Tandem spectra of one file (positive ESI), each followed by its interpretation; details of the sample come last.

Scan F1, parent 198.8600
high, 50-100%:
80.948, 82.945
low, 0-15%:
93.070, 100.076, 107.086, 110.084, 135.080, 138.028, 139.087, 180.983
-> Reads as inorganic or metal-containing ion. Elutes at 38 s.

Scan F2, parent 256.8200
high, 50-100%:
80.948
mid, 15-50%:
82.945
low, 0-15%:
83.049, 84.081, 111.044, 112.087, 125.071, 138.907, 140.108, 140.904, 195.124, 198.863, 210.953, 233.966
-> Reads as inorganic or metal-containing ion. Elutes at 38 s.

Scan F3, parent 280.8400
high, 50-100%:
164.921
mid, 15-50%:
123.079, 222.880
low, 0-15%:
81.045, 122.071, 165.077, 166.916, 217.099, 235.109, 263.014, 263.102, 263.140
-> Reads as inorganic or metal-containing ion. Elutes at 39 s.

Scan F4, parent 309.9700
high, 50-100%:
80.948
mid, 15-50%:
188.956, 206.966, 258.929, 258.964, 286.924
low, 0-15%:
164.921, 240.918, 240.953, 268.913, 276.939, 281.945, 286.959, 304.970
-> Reads as inorganic or metal-containing ion. Elutes at 35 s.

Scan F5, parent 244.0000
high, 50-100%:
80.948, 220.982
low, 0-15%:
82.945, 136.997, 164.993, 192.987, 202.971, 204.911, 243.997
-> Reads as inorganic or metal-containing ion. Elutes at 36 s.

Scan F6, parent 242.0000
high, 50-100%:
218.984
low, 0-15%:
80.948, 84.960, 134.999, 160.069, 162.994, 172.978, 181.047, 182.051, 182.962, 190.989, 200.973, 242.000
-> Reads as inorganic or metal-containing ion. Elutes at 35 s.

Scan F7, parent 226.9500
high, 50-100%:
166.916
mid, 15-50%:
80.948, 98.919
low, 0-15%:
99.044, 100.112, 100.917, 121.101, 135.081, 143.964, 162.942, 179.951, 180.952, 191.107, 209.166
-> Reads as inorganic or metal-containing ion. Elutes at 37 s.

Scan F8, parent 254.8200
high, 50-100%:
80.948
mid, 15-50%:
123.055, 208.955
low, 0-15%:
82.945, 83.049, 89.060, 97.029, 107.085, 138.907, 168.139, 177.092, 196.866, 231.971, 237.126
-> Reads as inorganic or metal-containing ion. This scan alone may not settle the call. Elutes at 39 s.

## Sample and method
Source given for the study: environmental samples
Instrument: Q Exactive
Material: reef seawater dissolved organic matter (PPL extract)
Extract: solid-phase extraction (PPL)
Setting: coral reef, Moorea
Study: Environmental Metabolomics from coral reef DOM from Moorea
